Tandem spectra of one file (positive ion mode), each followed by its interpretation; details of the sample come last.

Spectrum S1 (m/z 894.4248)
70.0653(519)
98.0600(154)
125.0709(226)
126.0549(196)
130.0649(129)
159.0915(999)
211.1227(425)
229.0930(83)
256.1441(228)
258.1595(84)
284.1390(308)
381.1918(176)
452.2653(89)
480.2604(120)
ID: Tentative composition C45H56N11O9+. Confidence 0.59. Observed at 4.2 min.
Peak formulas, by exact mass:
70.0653: C4H8N+
98.0600: C5H8NO+
125.0709: C6H9N2O+
126.0549: C6H8NO2+
130.0649: C9H8N+
159.0915: C10H11N2+
211.1227: C14H15N2+
229.0930: C8H13N4O4+
256.1441: C15H18N3O+
258.1595: C15H20N3O+
284.1390: C16H18N3O2+
381.1918: C21H25N4O3+

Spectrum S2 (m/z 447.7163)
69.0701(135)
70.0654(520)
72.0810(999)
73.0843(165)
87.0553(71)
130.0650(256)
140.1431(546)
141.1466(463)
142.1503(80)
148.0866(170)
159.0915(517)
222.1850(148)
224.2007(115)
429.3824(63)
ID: Fragments with one fitting formula: 159.0915 C10H11N2+, 148.0866 C8H10N3+, 140.1431 C9H18N+, 130.0650 C9H8N+, 87.0553 C3H7N2O+, 72.0810 C4H10N+, 70.0654 C4H8N+, 69.0701 C5H9+. Possible markers: 159.0915 (tryptophan immonium), 130.0650 (indole methylene), 70.0654 (proline immonium). Observed at 4.2 min.

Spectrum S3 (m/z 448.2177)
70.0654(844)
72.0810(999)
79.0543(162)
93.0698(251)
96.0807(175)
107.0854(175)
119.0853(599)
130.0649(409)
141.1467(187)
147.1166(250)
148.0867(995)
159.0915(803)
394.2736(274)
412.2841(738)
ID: Fragments with one fitting formula: 159.0915 C10H11N2+, 148.0867 C8H10N3+, 147.1166 C11H15+, 130.0649 C9H8N+, 119.0853 C9H11+, 107.0854 C8H11+, 96.0807 C6H10N+, 93.0698 C7H9+, 79.0543 C6H7+, 72.0810 C4H10N+, 70.0654 C4H8N+. Possible markers: 159.0915 (tryptophan immonium), 130.0649 (indole methylene), 70.0654 (proline immonium). Observed at 4.2 min.

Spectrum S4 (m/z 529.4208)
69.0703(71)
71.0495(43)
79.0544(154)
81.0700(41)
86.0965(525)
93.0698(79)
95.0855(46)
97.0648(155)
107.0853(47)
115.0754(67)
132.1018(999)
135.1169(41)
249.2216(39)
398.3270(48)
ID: Ranked ion formulas (unconfirmed): C29H57N2O6+ (score 0.87, explains 100%). If C29H57N2O6+: fragments: 398.3270 C23H44NO4+, 135.1169 C10H15+, 132.1018 C6H14NO2+, 115.0754 C6H11O2+, 107.0853 C8H11+, 97.0648 C6H9O+, 95.0855 C7H11+, 93.0698 C7H9+, 86.0965 C5H12N+, 81.0700 C6H9+, 79.0544 C6H7+, 71.0495 C4H7O+, 69.0703 C5H9+. Observed at 4.3 min.

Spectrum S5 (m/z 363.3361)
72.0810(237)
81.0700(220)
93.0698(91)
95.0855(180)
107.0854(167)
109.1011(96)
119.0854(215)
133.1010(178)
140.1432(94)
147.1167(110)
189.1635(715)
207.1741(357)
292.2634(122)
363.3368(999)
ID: Ranked ion formulas (unconfirmed): C23H43N2O+ (score 0.85, explains 97%). If right, neutral C23H42N2O, [M+H]+. If C23H43N2O+: main product ions: 292.2634 C19H34NO+, 207.1741 C14H23O+, 189.1635 C14H21+, 147.1167 C11H15+, 140.1432 C9H18N+, 133.1010 C10H13+, 119.0854 C9H11+, 109.1011 C8H13+, 107.0854 C8H11+, 95.0855 C7H11+, 93.0698 C7H9+, 81.0700 C6H9+, 72.0810 C4H10N+. Observed at 4.3 min.

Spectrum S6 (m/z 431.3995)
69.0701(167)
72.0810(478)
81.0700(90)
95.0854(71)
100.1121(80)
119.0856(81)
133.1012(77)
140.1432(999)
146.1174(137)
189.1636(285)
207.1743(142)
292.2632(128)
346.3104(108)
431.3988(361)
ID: Tentative composition C28H51N2O+. Confidence 0.61. Observed at 4.4 min.
Peak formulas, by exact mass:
69.0701: C5H9+
72.0810: C4H10N+
81.0700: C6H9+
95.0854: C7H11+
100.1121: C6H14N+
119.0856: C9H11+
133.1012: C10H13+
140.1432: C9H18N+
189.1636: C14H21+
207.1743: C14H23O+
292.2632: C19H34NO+
346.3104: C23H40NO+ (loss of C5H11N)
431.3988: precursor

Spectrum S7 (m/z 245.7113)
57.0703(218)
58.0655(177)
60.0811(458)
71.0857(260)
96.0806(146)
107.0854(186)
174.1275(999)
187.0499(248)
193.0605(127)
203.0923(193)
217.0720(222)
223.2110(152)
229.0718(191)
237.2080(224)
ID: No confident match or formula. Observed at 4.4 min.

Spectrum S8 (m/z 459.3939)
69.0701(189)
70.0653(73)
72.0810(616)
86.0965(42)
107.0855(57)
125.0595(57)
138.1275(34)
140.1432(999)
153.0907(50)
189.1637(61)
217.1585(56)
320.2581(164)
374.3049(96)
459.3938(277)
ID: Ion C29H51N2O2+, likely [M+H]+ of C29H50N2O2; structure open. Confidence 0.88. Observed at 4.4 min.
Peak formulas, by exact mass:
69.0701: C5H9+
70.0653: C4H8N+
72.0810: C4H10N+
86.0965: C5H12N+
107.0855: C8H11+
125.0595: C7H9O2+
140.1432: C9H18N+
153.0907: C9H13O2+
189.1637: C14H21+
217.1585: C15H21O+
320.2581: C20H34NO2+
374.3049: C24H40NO2+ (loss of C5H11N)
459.3938: precursor

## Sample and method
Source given for the study: environmental samples
Mass spectrometer: Q Exactive
Study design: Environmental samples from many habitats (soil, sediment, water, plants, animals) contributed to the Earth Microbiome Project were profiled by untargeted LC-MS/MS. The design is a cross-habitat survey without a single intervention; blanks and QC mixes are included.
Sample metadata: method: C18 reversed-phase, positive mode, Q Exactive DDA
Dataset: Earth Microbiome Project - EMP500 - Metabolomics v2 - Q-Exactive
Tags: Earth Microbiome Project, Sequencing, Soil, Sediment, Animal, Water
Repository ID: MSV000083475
